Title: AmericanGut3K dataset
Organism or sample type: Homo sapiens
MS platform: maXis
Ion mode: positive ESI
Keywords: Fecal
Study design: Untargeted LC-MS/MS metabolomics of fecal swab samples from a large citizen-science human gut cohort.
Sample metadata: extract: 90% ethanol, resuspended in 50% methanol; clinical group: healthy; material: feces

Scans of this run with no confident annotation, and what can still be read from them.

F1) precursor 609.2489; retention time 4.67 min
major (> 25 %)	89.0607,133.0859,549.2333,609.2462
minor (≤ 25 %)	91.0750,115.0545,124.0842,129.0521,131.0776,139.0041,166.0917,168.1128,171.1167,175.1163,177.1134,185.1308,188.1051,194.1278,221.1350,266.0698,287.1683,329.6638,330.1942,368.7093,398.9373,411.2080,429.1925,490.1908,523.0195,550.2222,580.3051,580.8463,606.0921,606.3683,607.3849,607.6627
Best ion formula, uncertain: C28H42NaO13+. This scan alone may not settle the call.

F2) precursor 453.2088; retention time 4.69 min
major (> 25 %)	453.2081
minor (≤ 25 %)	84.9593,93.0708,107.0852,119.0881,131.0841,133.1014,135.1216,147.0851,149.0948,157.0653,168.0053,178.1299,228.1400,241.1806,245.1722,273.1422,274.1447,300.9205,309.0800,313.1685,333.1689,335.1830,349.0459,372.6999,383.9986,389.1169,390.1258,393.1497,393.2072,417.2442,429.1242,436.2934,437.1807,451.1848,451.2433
Best ion formula, uncertain: C21H34NaO9+. This scan alone may not settle the call.

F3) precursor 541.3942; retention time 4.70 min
major (> 25 %)	117.0911 [C6H13O2+],175.1320 [C9H19O3+]
minor (≤ 25 %)	89.0579,99.0434 [C5H7O2+],101.0966 [C6H13O+],109.0987,118.0946,119.0877,129.0726,133.0867,152.0594,177.1157,178.1279,198.1299,211.0865,233.1740 [C12H25O4+],237.1315 [C10H21O6+],241.1759,256.9800,262.2288,285.1779,291.2114 [C22H27+],312.2090,349.2603,367.2656,412.4623,420.2355,453.1759,479.1820,480.1938,481.2386,492.3665,500.2018,508.7634,539.2047,539.3246
Likely PPG (9), CC(O)COC(C)COC(C)COC(C)COC(C)COC(C)COC(C)COC(C)COC(C)CO (C27H56O10, [M+H]+). Likely class: Organooxygen compounds. Confidence 0.83.
Structure candidates for C27H56O10 [M+H]+, most likely first: PPG (9), CC(O)COC(C)COC(C)COC(C)COC(C)COC(C)COC(C)COC(C)COC(C)CO 0.83; none of these 0.17

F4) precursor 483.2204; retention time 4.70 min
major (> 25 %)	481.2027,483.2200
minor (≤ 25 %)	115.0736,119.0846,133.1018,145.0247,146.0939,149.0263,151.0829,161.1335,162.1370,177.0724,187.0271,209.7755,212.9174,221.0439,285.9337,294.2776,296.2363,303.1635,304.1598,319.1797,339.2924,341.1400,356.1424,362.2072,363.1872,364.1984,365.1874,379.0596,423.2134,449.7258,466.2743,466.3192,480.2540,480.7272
Low-mass fragments fit 119.0846 C9H11+. No confident formula. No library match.

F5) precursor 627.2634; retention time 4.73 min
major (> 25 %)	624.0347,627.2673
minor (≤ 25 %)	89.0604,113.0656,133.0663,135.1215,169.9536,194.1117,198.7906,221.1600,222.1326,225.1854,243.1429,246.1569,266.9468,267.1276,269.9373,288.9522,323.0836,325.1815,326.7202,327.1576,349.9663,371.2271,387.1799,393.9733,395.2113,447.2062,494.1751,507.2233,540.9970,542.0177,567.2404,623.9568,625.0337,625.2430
Precursor loses C2H4O2 to 567.2404. Low-mass fragments fit 89.0604 C4H9O2+. No confident formula. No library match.

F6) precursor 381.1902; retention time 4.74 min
major (> 25 %)	321.1655 [C16H26NaO5+],381.1891 [C18H30NaO7+ precursor]
minor (≤ 25 %)	79.0534 [C6H7+],81.0696 [C6H9+],95.0891,119.0865,121.1015 [C9H13+],137.0961 [C9H13O+],145.1016 [C11H13+],167.1137,179.1411 [C10H20NaO+],180.1473,184.1417,191.0623,191.1129,201.1288,213.9456,239.1515,261.1469,262.1526,281.1455,293.1138,299.1817 [C14H28NaO5+],319.1505 [C16H24NaO5+],322.1693,323.1434,323.1801 [C16H28NaO5+],341.1176,346.2540,353.2075,356.9980,357.1210,361.2503,369.2038,372.2271,379.1704
Likely formula C18H30O7 ([M+Na]+, ion C18H30NaO7+). This scan alone may not settle the call. Confidence 0.90.
Structure candidates for C18H30O7 [M+Na]+, most likely first: 2-[6-(2,4-diacetyloxybutyl)-3-methyloxan-2-yl]ethyl acetate, CC(=O)OCCC(CC1CCC(C)C(CCOC(C)=O)O1)OC(C)=O 0.13; none of these 0.87

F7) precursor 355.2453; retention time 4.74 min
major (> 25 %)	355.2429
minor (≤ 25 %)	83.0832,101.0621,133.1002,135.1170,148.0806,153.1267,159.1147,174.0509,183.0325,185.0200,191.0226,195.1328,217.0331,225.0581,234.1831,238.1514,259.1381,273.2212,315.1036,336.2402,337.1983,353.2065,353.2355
The ion is C18H36NaO5+. This ion alone may not settle the call.

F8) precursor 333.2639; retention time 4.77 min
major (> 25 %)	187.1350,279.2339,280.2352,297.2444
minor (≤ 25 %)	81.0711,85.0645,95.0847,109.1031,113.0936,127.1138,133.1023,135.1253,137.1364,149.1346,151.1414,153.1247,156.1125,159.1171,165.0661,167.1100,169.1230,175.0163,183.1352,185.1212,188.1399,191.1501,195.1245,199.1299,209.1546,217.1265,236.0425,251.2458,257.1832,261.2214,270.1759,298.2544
The ion is C18H37O5+. This scan alone may not settle the call.

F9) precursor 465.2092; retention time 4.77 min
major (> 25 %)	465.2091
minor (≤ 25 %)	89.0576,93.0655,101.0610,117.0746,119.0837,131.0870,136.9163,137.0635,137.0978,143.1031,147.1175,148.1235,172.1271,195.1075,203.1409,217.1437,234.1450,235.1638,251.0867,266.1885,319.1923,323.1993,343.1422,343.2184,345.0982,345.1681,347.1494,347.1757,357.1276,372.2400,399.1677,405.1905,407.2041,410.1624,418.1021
Best ion formula, uncertain: C22H34NaO9+. This scan alone may not settle the call.

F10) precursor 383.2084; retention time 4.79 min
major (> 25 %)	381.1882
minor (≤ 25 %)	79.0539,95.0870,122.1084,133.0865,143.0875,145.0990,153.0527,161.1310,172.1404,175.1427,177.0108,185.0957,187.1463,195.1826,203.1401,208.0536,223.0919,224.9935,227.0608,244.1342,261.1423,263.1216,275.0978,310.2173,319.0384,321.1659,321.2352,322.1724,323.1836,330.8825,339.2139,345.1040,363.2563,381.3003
Low-mass fragments fit 79.0539 C6H7+. No confident formula. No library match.

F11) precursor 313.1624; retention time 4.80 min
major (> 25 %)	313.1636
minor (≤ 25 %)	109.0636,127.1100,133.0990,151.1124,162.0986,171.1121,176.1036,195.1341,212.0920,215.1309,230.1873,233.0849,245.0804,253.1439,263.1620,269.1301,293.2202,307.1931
Best ion formula, uncertain: C14H26NaO6+. This scan alone may not settle the call.

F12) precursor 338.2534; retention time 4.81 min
major (> 25 %)	171.1385 [C10H19O2+ (*CCOC(=O)CCCCCCC)]
minor (≤ 25 %)	172.1409,321.2256 [C16H33O6+]
Likely 2-[2-[2-(2-hydroxyethoxy)ethoxy]ethoxy]ethyl octanoate, CCCCCCCC(=O)OCCOCCOCCOCCO (C16H32O6, [M+NH4]+). Likely class: Fatty Acyls. Confidence 0.70.
Structure candidates for C16H32O6 [M+NH4]+, most likely first: 2-[2-[2-(2-hydroxyethoxy)ethoxy]ethoxy]ethyl octanoate, CCCCCCCC(=O)OCCOCCOCCOCCO 0.70; CCCCC(CC)C(=O)OCCOCCOCCOCCO 0.04; none of these 0.26

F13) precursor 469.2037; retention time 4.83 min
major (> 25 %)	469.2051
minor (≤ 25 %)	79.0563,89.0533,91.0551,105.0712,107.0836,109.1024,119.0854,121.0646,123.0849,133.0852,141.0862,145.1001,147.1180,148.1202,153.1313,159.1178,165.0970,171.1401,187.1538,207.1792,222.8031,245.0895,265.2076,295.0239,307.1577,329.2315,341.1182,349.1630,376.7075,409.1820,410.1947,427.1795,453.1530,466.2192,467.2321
Best ion formula, uncertain: C21H34NaO10+.

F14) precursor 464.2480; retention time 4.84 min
major (> 25 %)	147.1162 [C11H15+],387.1976
minor (≤ 25 %)	91.0566,101.0641,105.0729,115.0560,119.0679,119.0872,122.1007,126.9989,145.1008 [C11H13+],147.0864,148.1218,163.1161,165.1260 [C11H17O+],175.1359,183.0114,183.1327,187.1485 [C14H19+],203.1429,205.1597,205.1873,207.1447,208.1418,239.1618,267.1628,325.2014 [C18H29O5+],327.1767,337.0902,347.1806,387.1509,388.2006,405.1933,418.6885,420.1350,444.2910
Best ion formula, uncertain: C21H38NO10+. This scan alone may not settle the call. Confidence 0.81.

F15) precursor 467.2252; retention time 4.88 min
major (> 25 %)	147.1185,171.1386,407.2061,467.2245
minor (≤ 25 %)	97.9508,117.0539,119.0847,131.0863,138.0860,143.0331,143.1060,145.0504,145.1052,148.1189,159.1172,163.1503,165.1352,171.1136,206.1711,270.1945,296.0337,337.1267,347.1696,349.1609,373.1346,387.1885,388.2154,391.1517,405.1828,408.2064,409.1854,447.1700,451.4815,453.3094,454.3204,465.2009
Best ion formula, uncertain: C22H36NaO9+. This scan alone may not settle the call.

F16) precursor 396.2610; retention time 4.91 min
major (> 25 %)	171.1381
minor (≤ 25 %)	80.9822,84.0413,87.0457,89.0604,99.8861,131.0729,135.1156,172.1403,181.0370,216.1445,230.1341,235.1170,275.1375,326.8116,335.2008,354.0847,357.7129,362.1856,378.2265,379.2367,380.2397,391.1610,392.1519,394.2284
Low-mass fragments fit 171.1381 C10H19O2+. Candidate ion formulas, none certain: C18H38NO8+ (score 0.18, explains 43%). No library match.
